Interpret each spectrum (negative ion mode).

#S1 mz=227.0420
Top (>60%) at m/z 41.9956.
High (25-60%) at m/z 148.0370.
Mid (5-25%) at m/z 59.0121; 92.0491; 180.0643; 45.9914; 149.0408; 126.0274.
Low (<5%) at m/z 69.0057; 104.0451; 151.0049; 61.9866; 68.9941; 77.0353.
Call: Low-mass fragments fit 92.0491 C6H6N-, 59.0121 C2H3O2-. Formula: undetermined. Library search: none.

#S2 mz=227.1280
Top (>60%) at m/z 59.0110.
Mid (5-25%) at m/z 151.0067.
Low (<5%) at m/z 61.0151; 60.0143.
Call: Ion formula probably C12H19O4-. Much of the strong signal is not assigned to this ion.

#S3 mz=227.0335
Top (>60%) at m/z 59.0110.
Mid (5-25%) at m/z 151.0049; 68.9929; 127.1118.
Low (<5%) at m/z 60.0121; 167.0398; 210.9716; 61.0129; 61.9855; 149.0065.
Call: Tentative formulas, best first: C8H8ClN4O2- (47% of fragment height). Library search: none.
